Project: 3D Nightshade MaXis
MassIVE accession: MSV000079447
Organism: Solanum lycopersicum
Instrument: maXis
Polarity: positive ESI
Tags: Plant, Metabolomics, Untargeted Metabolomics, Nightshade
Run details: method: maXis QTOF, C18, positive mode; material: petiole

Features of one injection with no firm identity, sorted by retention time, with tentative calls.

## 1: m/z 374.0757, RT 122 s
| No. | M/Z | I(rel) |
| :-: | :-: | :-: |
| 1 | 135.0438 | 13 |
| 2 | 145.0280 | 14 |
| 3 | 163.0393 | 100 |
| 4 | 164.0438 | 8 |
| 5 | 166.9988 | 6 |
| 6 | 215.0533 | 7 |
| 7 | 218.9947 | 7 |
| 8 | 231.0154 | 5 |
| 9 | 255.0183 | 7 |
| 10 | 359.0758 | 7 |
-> Unassigned.

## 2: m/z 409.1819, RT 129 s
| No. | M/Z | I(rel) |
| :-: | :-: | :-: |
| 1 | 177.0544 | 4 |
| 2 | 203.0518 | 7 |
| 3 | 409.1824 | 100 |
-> Ion formula probably C19H30NaO8+. A better scan would help confirm this.
Chance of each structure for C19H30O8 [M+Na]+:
  CC(=O)C1OC1C1=C(C)CC(OC2OC(CO)C(O)C(O)C2O)CC1(C)C (11%)
  CC1=C(O)C(=O)CC(C)(C)C1C=CC(C)OC1OC(CO)C(O)C(O)C1O (7%)
  CC1=C(C=CC(C)OC2OC(CO)C(O)C(O)C2O)C(C)(C)CC(=O)C1O (5%)
  CC1=C(C=CC(C)OC2OC(CO)C(O)C(O)C2O)C(C)(C)C(O)C(=O)C1 (3%)
  not listed (74%)

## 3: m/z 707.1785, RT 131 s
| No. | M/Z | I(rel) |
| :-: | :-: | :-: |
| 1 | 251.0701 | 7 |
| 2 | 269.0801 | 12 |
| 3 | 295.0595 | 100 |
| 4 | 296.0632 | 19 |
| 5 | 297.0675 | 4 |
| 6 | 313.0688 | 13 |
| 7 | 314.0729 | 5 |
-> Tentatively O=C(OC1CC(O)(C(=O)O)CC(O)C1O)C1=Cc2cc(O)c(O)cc2C(c2ccc(O)c(O)c2)C1C(=O)OC1CC(O)(C(=O)O)CC(O)C1O (C32H34O18, [M+H]+). Likely class: Aryltetralin lignans.
Peaks:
  251.0701 = C16H11O3+
  269.0801 = C16H13O4+
  295.0595 = C17H11O5+
Chance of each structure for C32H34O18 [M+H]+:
  O=C(OC1CC(O)(C(=O)O)CC(O)C1O)C1=Cc2cc(O)c(O)cc2C(c2ccc(O)c(O)c2)C1C(=O)OC1CC(O)(C(=O)O)CC(O)C1O (51%)
  O=C(C=Cc1cc(O)c2c(c1)C(c1ccc(O)c(O)c1)C(C(=O)OC1CC(O)(C(=O)O)CC(O)C1O)O2)OC1CC(O)(C(=O)O)CC(O)C1O (4%)
  O=C(C=Cc1ccc(O)c2c1C(C(=O)OC1CC(O)(C(=O)O)CC(O)C1O)C(c1ccc(O)c(O)c1)O2)OC1CC(O)(C(=O)O)CC(O)C1O (4%)
  O=C(C=Cc1cc(O)c2c(c1)C(C(=O)OC1CC(O)(C(=O)O)CC(O)C1O)C(c1ccc(O)c(O)c1)O2)OC1CC(O)(C(=O)O)CC(O)C1O (3%)
  not listed (38%)
